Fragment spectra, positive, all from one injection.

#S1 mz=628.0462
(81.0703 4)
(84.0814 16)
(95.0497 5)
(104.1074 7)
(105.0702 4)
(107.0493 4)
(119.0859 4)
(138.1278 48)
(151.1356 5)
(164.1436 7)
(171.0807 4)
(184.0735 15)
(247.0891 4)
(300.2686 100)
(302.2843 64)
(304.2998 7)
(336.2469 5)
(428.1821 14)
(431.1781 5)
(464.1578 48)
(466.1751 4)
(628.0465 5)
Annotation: By mass alone: 164.1436 C11H18N+, 138.1278 C9H16N+, 104.1074 C5H14NO+, 95.0497 C6H7O+, 84.0814 C5H10N+. Possible markers: 84.0814 (lysine or pipecolate immonium). No formula scored well. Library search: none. Retention 10.2 min.

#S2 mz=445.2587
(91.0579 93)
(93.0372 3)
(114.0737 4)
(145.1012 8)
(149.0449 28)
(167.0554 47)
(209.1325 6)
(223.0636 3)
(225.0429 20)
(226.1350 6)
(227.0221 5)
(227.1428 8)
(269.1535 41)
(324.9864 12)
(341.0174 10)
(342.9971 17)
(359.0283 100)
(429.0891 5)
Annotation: Reads as siloxane background ion. Retention 10.8 min.

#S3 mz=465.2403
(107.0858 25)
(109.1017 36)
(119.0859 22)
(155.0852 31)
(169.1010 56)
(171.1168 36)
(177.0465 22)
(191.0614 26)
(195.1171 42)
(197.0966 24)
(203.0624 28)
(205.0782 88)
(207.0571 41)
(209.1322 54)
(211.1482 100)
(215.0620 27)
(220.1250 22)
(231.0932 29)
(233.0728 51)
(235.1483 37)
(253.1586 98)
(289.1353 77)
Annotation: By mass alone: 171.1168 C13H15+, 119.0859 C9H11+, 109.1017 C8H13+, 107.0858 C8H11+. No formula scored well. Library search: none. Retention 11.0 min.

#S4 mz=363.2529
(79.0547 6) "C6H7+"
(81.0700 6) "C6H9+"
(91.9511 7)
(93.0706 5) "C7H9+"
(95.0495 6) "C6H7O+"
(95.0859 13) "C7H11+"
(105.0699 6) "C8H9+"
(107.0859 6) "C8H11+"
(109.1017 6) "C8H13+"
(121.1011 10) "C9H13+"
(133.1015 26) "C10H13+"
(135.1171 7) "C10H15+"
(149.0961 14) "C10H13O+"
(159.0804 6) "C11H11O+"
(159.1169 7) "C12H15+"
(177.0545 5) "C10H9O3+"
(187.1106 6)
(191.1078 6) "C12H15O2+"
(221.1327 5)
(289.2162 100) "C19H29O2+"
(345.2466 19)
(348.0538 7)
Annotation: Ion C22H35O4+, likely [M+H]+ of C22H34O4; structure open. Retention 11.0 min.

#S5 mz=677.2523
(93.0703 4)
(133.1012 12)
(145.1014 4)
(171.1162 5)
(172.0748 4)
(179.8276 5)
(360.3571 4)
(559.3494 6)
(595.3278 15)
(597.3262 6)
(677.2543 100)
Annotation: By mass alone: 145.1014 C11H13+, 133.1012 C10H13+, 93.0703 C7H9+. No formula scored well. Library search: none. Retention 12.6 min.

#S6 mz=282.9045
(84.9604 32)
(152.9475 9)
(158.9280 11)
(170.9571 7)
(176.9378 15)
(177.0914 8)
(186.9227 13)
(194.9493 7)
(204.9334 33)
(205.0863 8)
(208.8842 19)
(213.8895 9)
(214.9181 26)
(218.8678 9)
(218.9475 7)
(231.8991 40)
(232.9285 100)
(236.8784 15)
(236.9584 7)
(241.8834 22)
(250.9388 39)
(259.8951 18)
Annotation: Reads as inorganic or metal-containing ion. Retention 13.2 min.

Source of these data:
Source given for the study: environmental samples
Instrument: Q Exactive
Preparation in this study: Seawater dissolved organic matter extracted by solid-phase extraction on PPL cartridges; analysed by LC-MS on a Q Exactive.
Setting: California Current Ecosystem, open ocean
Material: seawater dissolved organic matter
Extract: solid-phase extraction, PPL cartridge
Data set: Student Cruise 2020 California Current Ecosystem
